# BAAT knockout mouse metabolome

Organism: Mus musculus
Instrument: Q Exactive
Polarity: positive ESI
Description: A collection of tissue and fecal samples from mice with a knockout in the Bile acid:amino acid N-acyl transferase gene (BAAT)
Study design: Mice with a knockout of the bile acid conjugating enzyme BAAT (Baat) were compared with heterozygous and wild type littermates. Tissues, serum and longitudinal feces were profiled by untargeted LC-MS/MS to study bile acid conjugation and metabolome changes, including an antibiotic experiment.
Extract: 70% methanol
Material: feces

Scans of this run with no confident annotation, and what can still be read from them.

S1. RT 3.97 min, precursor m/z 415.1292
70.065 ... 27% = C4H8N+; 72.081 ... 13% = C4H10N+; 84.081 ... 11% = C5H10N+; 86.096 ... 12% = C5H12N+; 88.021 ... 11% = C3H6NS+
99.055 ... 19% = C4H7N2O+; 132.048 ... 13% = C5H10NOS+; 142.086 ... 13% = C7H12NO2+; 159.059 ... 29% = C6H11N2OS+; 317.152 ... 100% = C14H25N2O4S+
Assignment: [M+H]+ of C14H27N2O8PS, probably CCC(=O)SCCNC(=O)CCNC(=O)C(O)C(C)(C)COP(=O)(O)O. Estimated probability 0.76.
Candidates for C14H27N2O8PS [M+H]+, with the chance of each: 0.76 CCC(=O)SCCNC(=O)CCNC(=O)C(O)C(C)(C)COP(=O)(O)O; 0.24 something else

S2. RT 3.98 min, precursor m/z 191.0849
72.044 ... 43% = C3H6NO+; 78.037 ... 33% = C2H8NS+; 103.021 ... 88% = C4H7OS+; 114.055 ... 100% = C5H8NO2+; 120.048 ... 79% = C4H10NOS+
131.085 ... 91%; 145.101 ... 28%; 146.060 ... 31%; 149.074 ... 61% = C5H13N2OS+; 191.084 ... 51% = precursor
Assignment: Ion formula probably C7H15N2O2S+. Estimated probability 0.58.
Candidates for C7H14N2O2S [M+H]+, with the chance of each: 0.10 S-[2-(3-aminopropanoylamino)ethyl] ethanethioate, CC(=O)SCCNC(=O)CCN; 0.04 CC(=O)NCCC(=O)SCCN (in silico); 0.86 something else

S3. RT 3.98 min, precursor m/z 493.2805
84.081 ... 9% = C5H10N+; 98.096 ... 12% = C6H12N+; 100.076 ... 10% = C5H10NO+; 112.112 ... 11% = C7H14N+; 119.049 ... 26% = C8H7O+
120.057 ... 23% = C8H8O+•; 155.118 ... 24% = C8H15N2O+; 251.070 ... 14% = C16H11O3+; 265.085 ... 33% = C17H13O3+; 493.280 ... 100% = precursor
Assignment: C28H37N4O4+; most likely C28H36N4O4 as [M+H]+. No structure assigned. Estimated probability 0.77.
Candidates for C28H36N4O4 [M+H]+, with the chance of each: 0.24 O=C1C2c3cc(ccc3OC2c2ccc(O)cc2)C2CC(O)=NCCCN1CCCCNCCCN2; 0.20 O=C1CC2NCCCNCCCCN(CCCN1)C(=O)C=Cc1ccc(O)c(c1)Oc1ccc2cc1; 0.06 O=C1CC2NCCCNCCCCN(CCCN1)C(=O)C1c3c(cccc32)OC1c1ccc(O)cc1; 0.03 O=C1CC2NCCCCNCCCN(CCCN1)C(=O)C1c3cc2ccc3OC1c1ccc(O)cc1; 0.47 something else

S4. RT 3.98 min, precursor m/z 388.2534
70.065 ... 7%; 72.081 ... 4%; 86.096 ... 5%; 89.060 ... 100% = C4H9O2+; 107.070 ... 5% = C4H11O3+
114.066 ... 6%; 133.086 ... 57% = C6H13O3+; 177.112 ... 24% = C8H17O4+; 221.138 ... 4%; 371.226 ... 47% = C16H35O9+
Assignment: [M+NH4]+ of C16H34O9, probably Octaethylene glycol, OCCOCCOCCOCCOCCOCCOCCOCCO. Estimated probability 0.90.
Candidates for C16H34O9 [M+NH4]+, with the chance of each: 0.90 Octaethylene glycol, OCCOCCOCCOCCOCCOCCOCCOCCO; 0.10 something else

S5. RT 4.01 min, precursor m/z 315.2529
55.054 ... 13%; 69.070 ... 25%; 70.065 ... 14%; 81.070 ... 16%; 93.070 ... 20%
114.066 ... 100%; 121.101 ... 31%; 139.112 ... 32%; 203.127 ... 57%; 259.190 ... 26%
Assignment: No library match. No confident formula. Neutral losses: C4H8 to 259.190. By mass alone: 139.112 C9H15O+, 114.066 C4H8N3O+, 93.070 C7H9+, 81.070 C6H9+, 70.065 C4H8N+, 69.070 C5H9+, 55.054 C4H7+.

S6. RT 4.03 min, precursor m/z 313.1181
118.065 ... 21% = C8H8N+; 126.055 ... 100% = C6H8NO2+; 130.065 ... 18% = C9H8N+; 138.055 ... 36% = C7H8NO2+; 144.081 ... 11% = C10H10N+
146.060 ... 42% = C9H8NO+; 170.060 ... 13% = C11H8NO+; 184.060 ... 34% = C8H10NO4+; 188.070 ... 25% = C11H10NO2+; 313.117 ... 96% = precursor
Assignment: [M+H]+ of C17H16N2O4; best candidate, uncertain: Calipyridone C, Cc1cc(O)cc(=O)n1C(Cc1c[nH]c2ccccc12)C(=O)O. Estimated probability 0.52.
Candidates for C17H16N2O4 [M+H]+, with the chance of each: 0.52 Calipyridone C, Cc1cc(O)cc(=O)n1C(Cc1c[nH]c2ccccc12)C(=O)O; 0.48 something else

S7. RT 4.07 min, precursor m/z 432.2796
87.044 ... 5% = C4H7O2+; 89.060 ... 100% = C4H9O2+; 107.070 ... 2%; 133.086 ... 57% = C6H13O3+; 177.112 ... 22% = C8H17O4+
221.138 ... 6% = C10H21O5+; 327.202 ... 3%; 371.227 ... 2%; 415.253 ... 32% = C18H39O10+
Assignment: [M+NH4]+ of C18H38O10, probably Nonaethylene glycol, OCCOCCOCCOCCOCCOCCOCCOCCOCCO. Estimated probability 0.88.
Candidates for C18H38O10 [M+NH4]+, with the chance of each: 0.88 Nonaethylene glycol, OCCOCCOCCOCCOCCOCCOCCOCCOCCO; 0.12 something else

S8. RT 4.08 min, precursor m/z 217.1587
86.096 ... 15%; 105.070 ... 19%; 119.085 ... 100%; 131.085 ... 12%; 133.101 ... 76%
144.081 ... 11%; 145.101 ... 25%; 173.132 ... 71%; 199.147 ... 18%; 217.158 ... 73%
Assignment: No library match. No confident formula. By mass alone: 173.132 C13H17+, 145.101 C11H13+, 144.081 C10H10N+, 133.101 C10H13+, 131.085 C10H11+, 119.085 C9H11+, 105.070 C8H9+.

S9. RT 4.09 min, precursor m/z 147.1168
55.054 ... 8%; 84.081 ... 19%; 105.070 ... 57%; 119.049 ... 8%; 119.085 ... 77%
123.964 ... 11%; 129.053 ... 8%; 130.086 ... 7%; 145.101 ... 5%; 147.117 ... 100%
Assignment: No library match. No confident formula. Neutral losses: C2H4 to 119.085, C3H6 to 105.070. By mass alone: 145.101 C11H13+, 119.085 C9H11+, 105.070 C8H9+, 55.054 C4H7+.

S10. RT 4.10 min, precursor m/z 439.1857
72.081 ... 52% = C4H10N+; 119.049 ... 18% = C8H7O+; 147.044 ... 78% = C9H7O2+; 201.053 ... 83%; 204.102 ... 39% = C12H14NO2+
256.060 ... 61% = C14H10NO4+; 292.202 ... 18%; 323.091 ... 45% = C19H15O5+; 422.159 ... 27% = C24H24NO6+; 439.186 ... 100% = precursor
Assignment: C24H27N2O6+; most likely C24H26N2O6 as [M+H]+. No structure assigned. This scan alone may not settle the call. Estimated probability 0.78.

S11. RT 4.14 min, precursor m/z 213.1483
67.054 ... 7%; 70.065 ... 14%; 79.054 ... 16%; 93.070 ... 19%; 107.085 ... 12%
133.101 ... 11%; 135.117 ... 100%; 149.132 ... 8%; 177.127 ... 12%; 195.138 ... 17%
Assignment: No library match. No confident formula. Neutral losses: H2O to 195.138, 2 H2O to 177.127. By mass alone: 149.132 C11H17+, 135.117 C10H15+, 107.085 C8H11+, 93.070 C7H9+, 79.054 C6H7+, 67.054 C5H7+.

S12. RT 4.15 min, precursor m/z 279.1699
86.096 ... 56% = C5H12N+; 92.049 ... 2%; 103.054 ... 4% = C8H7+; 108.045 ... 3%; 120.081 ... 100% = C8H10N+
124.087 ... 4%; 149.023 ... 4%; 166.086 ... 5% = C9H12NO2+; 204.044 ... 5%; 279.170 ... 10% = precursor
Assignment: [M+H]+ of C15H22N2O3; a weak lead is H-Ile-Phe, CCC(C)C(N)C(=O)NC(Cc1ccccc1)C(=O)O or something close to it. Estimated probability 0.63.
Candidates for C15H22N2O3 [M+H]+, with the chance of each: 0.12 H-Leu-Phe-OH, CC(C)CC(N)C(=O)NC(Cc1ccccc1)C(=O)O; 0.06 H-Phe-Leu-OH, CC(C)CC(NC(=O)C(N)Cc1ccccc1)C(=O)O; 0.05 H-Ile-Phe, CCC(C)C(N)C(=O)NC(Cc1ccccc1)C(=O)O; 0.03 Phenylalanylisoleucine, CCC(C)C(NC(=O)C(N)Cc1ccccc1)C(=O)O; 0.74 something else

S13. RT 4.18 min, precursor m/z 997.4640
86.096 ... 100% = C5H12N+; 95.049 ... 16% = C6H7O+; 135.044 ... 41% = C8H7O2+; 173.128 ... 17% = C8H17N2O2+; 181.049 ... 35% = C9H9O4+
231.170 ... 15% = C11H23N2O3+; 314.153 ... 18% = C22H20NO+; 401.154 ... 23%; 419.164 ... 16%; 449.242 ... 55%
Assignment: Ion formula probably C46H70KN8O14+. This ion alone may not settle the call. Estimated probability 0.65.

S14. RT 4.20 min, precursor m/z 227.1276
84.055 ... 59%; 105.070 ... 26% = C8H9+; 107.085 ... 37% = C8H11+; 121.101 ... 84% = C9H13+; 131.085 ... 38% = C10H11+
145.101 ... 32% = C11H13+; 149.096 ... 100% = C10H13O+; 163.112 ... 34% = C11H15O+; 167.106 ... 83% = C10H15O2+; 191.106 ... 32% = C12H15O2+
Assignment: C12H19O4+; most likely C12H18O4 as [M+H]+. No structure assigned. Estimated probability 0.84.

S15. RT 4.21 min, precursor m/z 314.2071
71.049 ... 4% = C4H7O+; 81.070 ... 3% = C6H9+; 84.055 ... 36% = C3H6N3+; 95.085 ... 5% = C7H11+; 120.081 ... 23% = C8H10N+
121.084 ... 11%; 154.097 ... 4% = C7H12N3O+; 172.108 ... 54% = C7H14N3O2+; 279.125 ... 10%; 314.207 ... 100% = precursor
Assignment: C15H28N3O4+; most likely C15H27N3O4 as [M+H]+. No structure assigned. Estimated probability 0.70.
Candidates for C15H27N3O4 [M+H]+, with the chance of each: 0.45 CC(C)=CCCC(C(=O)O)C1CN(CC(O)CCO)C(=N)N1; 0.03 CC(C)CC1CC(C(=O)O)C2CN(CC(O)CCO)C(=N)N12 (in silico); 0.52 something else
